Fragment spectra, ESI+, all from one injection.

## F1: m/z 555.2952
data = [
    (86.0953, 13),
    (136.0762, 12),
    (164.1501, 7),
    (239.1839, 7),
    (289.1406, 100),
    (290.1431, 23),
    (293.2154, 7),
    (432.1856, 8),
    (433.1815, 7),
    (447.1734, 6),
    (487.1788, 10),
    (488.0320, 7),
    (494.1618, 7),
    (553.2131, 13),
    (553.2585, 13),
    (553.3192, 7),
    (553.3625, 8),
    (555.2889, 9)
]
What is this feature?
Low-mass fragments fit 86.0953 C5H12N+. Formula: undetermined. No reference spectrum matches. RT = 268 s

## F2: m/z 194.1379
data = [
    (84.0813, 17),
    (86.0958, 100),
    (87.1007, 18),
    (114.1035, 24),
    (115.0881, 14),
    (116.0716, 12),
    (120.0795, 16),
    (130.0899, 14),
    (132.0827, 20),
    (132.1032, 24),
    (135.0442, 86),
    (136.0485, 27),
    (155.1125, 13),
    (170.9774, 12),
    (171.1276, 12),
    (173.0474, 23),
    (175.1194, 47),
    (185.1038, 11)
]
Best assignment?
Low-mass fragments fit 86.0958 C5H12N+. Often a marker: 86.0958 (leucine or isoleucine immonium); isomers are possible. Formula: undetermined. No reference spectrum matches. RT = 94 s

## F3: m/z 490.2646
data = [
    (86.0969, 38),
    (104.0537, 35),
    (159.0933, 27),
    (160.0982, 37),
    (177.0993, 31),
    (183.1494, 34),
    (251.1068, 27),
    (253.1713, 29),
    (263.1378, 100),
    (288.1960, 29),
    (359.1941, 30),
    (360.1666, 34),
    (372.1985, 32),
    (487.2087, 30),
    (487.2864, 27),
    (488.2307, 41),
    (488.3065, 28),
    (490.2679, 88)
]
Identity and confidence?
Low-mass fragments fit 86.0969 C5H12N+. Often a marker: 86.0969 (leucine or isoleucine immonium); isomers are possible. Formula: undetermined. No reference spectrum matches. RT = 185 s

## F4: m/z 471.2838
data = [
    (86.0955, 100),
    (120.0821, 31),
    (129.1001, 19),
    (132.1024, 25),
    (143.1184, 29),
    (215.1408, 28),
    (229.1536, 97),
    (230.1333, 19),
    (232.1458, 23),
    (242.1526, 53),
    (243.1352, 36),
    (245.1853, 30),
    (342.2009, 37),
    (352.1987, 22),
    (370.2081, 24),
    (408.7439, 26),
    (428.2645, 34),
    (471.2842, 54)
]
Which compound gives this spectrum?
Ion formula probably C22H39N4O7+. This scan alone may not settle the call. (p = 0.83). RT = 179 s.
Assigned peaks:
86.0955 C5H12N+
120.0821 C8H10N+
132.1024 C6H14NO2+
143.1184 C7H15N2O+
215.1408 C10H19N2O3+
229.1536 C11H21N2O3+
232.1458 C13H18N3O+
243.1352 C11H19N2O4+
245.1853 C12H25N2O3+
342.2009 C16H28N3O5+
471.2842 C22H39N4O7+ precursor

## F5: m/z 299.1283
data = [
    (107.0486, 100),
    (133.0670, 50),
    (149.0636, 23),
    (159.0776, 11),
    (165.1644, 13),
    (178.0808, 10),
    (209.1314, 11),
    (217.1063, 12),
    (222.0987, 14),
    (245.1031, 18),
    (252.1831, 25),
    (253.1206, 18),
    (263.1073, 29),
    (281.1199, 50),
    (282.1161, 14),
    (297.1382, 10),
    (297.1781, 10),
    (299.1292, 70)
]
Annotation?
The ion is C18H19O4+. RT = 268 s

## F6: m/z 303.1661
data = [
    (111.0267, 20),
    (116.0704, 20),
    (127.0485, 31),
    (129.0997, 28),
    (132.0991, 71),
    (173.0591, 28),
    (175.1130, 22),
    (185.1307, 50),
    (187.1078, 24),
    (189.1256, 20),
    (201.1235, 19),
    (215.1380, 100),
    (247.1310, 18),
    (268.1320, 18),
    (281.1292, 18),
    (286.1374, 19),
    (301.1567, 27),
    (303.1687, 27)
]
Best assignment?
Low-mass fragments fit 116.0704 C5H10NO2+. Formula: undetermined. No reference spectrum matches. RT = 95 s

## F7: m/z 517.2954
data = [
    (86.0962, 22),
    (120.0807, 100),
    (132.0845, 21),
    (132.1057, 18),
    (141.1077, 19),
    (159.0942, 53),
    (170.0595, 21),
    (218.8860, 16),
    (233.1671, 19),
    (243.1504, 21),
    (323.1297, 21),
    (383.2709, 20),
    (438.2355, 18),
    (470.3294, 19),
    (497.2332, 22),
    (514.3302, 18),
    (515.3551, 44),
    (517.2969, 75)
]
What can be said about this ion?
Low-mass fragments fit 120.0807 C8H10N+, 86.0962 C5H12N+. Often a marker: 120.0807 (phenylalanine immonium), 86.0962 (leucine or isoleucine immonium); isomers are possible. Formula: undetermined. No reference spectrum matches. RT = 223 s

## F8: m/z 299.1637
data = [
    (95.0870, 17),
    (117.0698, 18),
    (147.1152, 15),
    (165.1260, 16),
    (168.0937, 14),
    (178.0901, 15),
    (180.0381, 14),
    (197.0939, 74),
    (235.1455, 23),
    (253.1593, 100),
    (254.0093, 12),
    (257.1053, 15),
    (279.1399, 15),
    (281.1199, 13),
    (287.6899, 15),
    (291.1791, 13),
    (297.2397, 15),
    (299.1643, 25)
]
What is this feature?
The ion is C19H23O3+. RT = 225 s

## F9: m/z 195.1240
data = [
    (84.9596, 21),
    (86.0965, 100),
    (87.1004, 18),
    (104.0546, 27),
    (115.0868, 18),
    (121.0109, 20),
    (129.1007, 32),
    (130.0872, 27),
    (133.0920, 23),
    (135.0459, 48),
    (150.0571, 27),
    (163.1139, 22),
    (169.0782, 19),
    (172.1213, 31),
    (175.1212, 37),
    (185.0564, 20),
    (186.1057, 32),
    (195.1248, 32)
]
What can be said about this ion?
Low-mass fragments fit 115.0868 C5H11N2O+, 86.0965 C5H12N+. Often a marker: 86.0965 (leucine or isoleucine immonium); isomers are possible. Formula: undetermined. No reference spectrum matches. RT = 92 s

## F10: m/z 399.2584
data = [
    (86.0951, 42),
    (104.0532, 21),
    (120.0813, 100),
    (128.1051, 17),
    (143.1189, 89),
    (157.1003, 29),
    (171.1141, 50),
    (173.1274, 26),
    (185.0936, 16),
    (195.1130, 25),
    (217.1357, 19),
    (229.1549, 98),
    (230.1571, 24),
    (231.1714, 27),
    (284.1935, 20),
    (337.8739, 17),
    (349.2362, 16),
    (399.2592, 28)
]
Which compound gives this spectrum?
Ion formula probably C19H35N4O5+. (p = 0.65). RT = 180 s.
Assigned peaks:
120.0813 C8H10N+
143.1189 C7H15N2O+
157.1003 C12H13+
171.1141 C8H15N2O2+
173.1274 C8H17N2O2+
185.0936 C8H13N2O3+
195.1130 C10H15N2O2+
217.1357 C13H17N2O+
229.1549 C11H21N2O3+
231.1714 C11H23N2O3+
399.2592 C19H35N4O5+ precursor

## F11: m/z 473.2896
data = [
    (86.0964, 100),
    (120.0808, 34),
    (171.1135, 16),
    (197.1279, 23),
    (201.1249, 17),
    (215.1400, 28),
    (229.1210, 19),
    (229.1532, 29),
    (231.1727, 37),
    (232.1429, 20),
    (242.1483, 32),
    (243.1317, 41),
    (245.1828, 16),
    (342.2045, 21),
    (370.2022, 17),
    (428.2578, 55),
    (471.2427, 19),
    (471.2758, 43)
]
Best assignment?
Low-mass fragments fit 120.0808 C8H10N+, 86.0964 C5H12N+. Often a marker: 120.0808 (phenylalanine immonium), 86.0964 (leucine or isoleucine immonium); isomers are possible. Formula: undetermined. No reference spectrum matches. RT = 177 s

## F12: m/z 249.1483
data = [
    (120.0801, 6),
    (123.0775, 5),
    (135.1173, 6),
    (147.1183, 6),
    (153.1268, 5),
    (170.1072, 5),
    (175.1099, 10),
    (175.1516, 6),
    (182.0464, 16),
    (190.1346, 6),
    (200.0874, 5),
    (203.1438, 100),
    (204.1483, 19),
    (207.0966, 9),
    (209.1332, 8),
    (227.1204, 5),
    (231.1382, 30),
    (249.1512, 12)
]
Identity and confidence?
Ion C15H21O3+, likely [M+H]+ of C15H20O3; structure open. (p = 0.81). RT = 265 s.
Assigned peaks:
135.1173 C10H15+
147.1183 C11H15+
153.1268 C10H17O+ (C5H4O2 lost)
203.1438 C14H19O+ (CH2O2 lost)
231.1382 C15H19O2+ (H2O lost)
249.1512 C15H21O3+ precursor

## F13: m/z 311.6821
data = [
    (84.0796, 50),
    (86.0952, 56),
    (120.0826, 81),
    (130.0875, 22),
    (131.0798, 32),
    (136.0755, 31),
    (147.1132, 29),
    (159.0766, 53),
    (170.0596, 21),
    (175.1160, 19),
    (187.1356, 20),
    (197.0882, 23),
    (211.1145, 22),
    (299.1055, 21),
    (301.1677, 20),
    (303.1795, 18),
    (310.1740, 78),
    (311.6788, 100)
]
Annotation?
Low-mass fragments fit 84.0796 C5H10N+. Often a marker: 84.0796 (lysine or pipecolate immonium); isomers are possible. Formula: undetermined. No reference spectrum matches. RT = 132 s

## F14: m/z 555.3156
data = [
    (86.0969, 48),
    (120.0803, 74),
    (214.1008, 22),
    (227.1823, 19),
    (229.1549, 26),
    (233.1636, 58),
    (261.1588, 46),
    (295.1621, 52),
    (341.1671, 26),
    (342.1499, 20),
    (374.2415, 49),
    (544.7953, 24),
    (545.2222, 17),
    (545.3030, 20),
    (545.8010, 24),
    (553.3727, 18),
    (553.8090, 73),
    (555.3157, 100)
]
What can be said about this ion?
Ion C30H43N4O6+, likely [M+H]+ of C30H42N4O6; structure open. This scan alone may not settle the call. (p = 0.83). RT = 224 s.
Assigned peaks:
86.0969 C5H12N+
120.0803 C8H10N+
229.1549 C11H21N2O3+
233.1636 C14H21N2O+
261.1588 C15H21N2O2+
295.1621 C10H23N4O6+
555.3157 C30H43N4O6+ precursor

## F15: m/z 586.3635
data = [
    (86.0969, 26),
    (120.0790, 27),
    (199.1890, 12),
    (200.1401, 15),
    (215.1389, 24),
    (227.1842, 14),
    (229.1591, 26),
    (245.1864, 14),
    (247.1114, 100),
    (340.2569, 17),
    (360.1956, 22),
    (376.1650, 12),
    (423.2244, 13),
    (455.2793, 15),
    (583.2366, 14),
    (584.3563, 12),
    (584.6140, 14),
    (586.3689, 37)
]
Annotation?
Ion formula probably C28H52N5O6S+. (p = 0.58). RT = 224 s.
Assigned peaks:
86.0969 C5H12N+
200.1401 C9H18N3O2+
215.1389 C10H19N2O3+
227.1842 C14H27S+
229.1591 C16H21O+
245.1864 C12H25N2O3+
340.2569 C13H34N5O5+
360.1956 C16H30N3O4S+
376.1650 C14H26N5O5S+
586.3689 C28H52N5O6S+ precursor

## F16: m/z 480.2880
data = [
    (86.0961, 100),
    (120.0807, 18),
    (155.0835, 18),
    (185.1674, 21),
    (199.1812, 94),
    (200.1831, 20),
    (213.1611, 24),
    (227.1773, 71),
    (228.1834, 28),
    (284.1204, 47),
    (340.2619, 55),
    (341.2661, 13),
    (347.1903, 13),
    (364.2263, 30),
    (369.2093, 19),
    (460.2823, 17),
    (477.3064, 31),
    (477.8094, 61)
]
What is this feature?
Neutral losses: HF to 460.2823. Low-mass fragments fit 86.0961 C5H12N+. Often a marker: 86.0961 (leucine or isoleucine immonium); isomers are possible. Formula: undetermined. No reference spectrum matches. RT = 195 s

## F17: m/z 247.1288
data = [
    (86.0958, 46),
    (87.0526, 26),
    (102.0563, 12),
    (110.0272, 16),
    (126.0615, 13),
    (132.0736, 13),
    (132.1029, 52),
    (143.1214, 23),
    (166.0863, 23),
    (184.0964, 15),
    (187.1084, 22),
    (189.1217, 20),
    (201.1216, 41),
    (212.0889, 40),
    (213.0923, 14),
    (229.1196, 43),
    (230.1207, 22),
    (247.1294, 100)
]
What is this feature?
Ion C10H19N2O5+, likely [M+H]+ of C10H18N2O5; structure open. RT = 90 s

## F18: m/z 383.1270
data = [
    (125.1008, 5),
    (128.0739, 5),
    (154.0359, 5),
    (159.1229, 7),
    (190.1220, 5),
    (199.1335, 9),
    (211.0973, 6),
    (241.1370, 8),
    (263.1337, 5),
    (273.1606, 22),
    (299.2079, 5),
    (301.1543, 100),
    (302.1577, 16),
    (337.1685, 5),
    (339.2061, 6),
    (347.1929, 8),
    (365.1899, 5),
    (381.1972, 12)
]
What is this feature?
Ion formula probably C17H23N2O6S+. (p = 0.52). RT = 234 s.
Assigned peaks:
154.0359 C3H8NO6+
190.1220 C12H16NO+
199.1335 C11H19O3+
211.0973 C11H15O4+
273.1606 C16H21N2O2+
301.1543 C17H21N2O3+ (H2O3S lost)

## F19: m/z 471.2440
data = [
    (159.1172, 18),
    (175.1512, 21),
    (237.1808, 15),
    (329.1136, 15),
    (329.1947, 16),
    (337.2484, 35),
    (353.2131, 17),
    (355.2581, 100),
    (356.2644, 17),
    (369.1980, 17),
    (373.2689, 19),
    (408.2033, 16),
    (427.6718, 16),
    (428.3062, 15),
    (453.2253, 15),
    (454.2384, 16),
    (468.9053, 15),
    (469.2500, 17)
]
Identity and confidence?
Ion formula probably C24H39O7S+. This scan alone may not settle the call. Much of the strong signal is not assigned to this ion. RT = 272 s

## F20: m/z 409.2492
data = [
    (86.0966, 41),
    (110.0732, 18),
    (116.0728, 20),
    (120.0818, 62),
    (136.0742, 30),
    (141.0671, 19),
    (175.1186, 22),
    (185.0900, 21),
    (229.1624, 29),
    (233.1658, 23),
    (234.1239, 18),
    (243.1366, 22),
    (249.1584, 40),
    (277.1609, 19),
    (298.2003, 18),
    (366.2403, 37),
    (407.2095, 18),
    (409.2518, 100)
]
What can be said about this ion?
Low-mass fragments fit 120.0818 C8H10N+, 86.0966 C5H12N+. Often a marker: 120.0818 (phenylalanine immonium), 86.0966 (leucine or isoleucine immonium); isomers are possible. Formula: undetermined. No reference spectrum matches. RT = 176 s

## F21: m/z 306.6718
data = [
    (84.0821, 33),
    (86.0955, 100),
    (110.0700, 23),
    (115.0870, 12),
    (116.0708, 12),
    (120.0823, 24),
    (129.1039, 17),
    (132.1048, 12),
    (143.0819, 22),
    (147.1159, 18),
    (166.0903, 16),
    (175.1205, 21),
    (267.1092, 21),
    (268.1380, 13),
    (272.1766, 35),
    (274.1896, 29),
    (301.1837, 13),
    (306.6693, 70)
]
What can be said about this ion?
Low-mass fragments fit 86.0955 C5H12N+, 84.0821 C5H10N+. Often a marker: 86.0955 (leucine or isoleucine immonium), 84.0821 (lysine or pipecolate immonium); isomers are possible. Formula: undetermined. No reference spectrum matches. RT = 120 s

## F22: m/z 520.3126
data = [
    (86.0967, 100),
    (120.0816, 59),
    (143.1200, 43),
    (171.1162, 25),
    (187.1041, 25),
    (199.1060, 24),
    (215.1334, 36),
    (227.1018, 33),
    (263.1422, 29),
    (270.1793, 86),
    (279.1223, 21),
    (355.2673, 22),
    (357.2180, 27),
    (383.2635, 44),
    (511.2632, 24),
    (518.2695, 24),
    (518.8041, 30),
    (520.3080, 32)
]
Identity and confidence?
Ion C26H42N5O6+, likely [M+H]+ of C26H41N5O6; structure open. Class: Polypeptides. This scan alone may not settle the call. (p = 0.87). RT = 196 s.
Assigned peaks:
86.0967 C5H12N+
120.0816 C8H10N+
171.1162 C13H15+
270.1793 C8H24N5O5+
357.2180 C21H29N2O3+
383.2635 C19H35N4O4+
520.3080 C26H42N5O6+ precursor

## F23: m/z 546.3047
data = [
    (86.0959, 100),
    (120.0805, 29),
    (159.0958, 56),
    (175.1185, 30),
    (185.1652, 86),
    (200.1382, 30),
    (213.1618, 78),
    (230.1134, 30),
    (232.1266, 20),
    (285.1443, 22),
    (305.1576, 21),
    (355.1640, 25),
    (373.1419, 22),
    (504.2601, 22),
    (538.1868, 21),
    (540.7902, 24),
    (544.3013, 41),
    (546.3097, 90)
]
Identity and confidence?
Neutral losses: C3H6 to 504.2601. Low-mass fragments fit 86.0959 C5H12N+. Often a marker: 86.0959 (leucine or isoleucine immonium); isomers are possible. Formula: undetermined. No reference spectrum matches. RT = 220 s

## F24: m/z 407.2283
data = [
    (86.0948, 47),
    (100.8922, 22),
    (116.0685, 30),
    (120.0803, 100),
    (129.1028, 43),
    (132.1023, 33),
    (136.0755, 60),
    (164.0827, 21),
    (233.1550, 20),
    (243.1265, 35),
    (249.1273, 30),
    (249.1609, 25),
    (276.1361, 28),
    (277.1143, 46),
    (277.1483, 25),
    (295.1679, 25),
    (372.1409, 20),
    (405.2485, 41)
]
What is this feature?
Ion C20H31N4O5+, likely [M+H]+ of C20H30N4O5; structure open. This scan alone may not settle the call. (p = 0.76). RT = 182 s.
Assigned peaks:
120.0803 C8H10N+
129.1028 C6H13N2O+
132.1023 C6H14NO2+
136.0755 C8H10NO+
164.0827 C8H10N3O+
233.1550 C15H21O2+
249.1273 C18H17O+
249.1609 C14H21N2O2+

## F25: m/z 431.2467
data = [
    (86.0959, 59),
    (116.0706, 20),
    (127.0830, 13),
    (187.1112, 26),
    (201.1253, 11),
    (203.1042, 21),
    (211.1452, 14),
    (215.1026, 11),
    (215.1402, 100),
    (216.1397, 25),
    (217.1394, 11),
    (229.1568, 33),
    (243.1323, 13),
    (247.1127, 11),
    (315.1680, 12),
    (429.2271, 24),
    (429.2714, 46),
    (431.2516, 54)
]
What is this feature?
Low-mass fragments fit 116.0706 C5H10NO2+, 86.0959 C5H12N+. Often a marker: 86.0959 (leucine or isoleucine immonium); isomers are possible. Formula: undetermined. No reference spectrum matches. RT = 128 s

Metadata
Organism: Mus musculus
Mass spectrometer: maXis
Study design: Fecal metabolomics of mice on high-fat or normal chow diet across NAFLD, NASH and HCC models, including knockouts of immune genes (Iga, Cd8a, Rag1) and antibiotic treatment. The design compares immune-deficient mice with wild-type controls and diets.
Run details: strain: FVB; method: reverse phase C18, ESI positive, maXis Impact HD; health: FVB NASH driven HCC, CD8ko; time: 5 months; antibiotics: none; treatment: high-fat diet; extract: ethanol-water (9:1); material: feces; genotype: Cd8a knockout
Study: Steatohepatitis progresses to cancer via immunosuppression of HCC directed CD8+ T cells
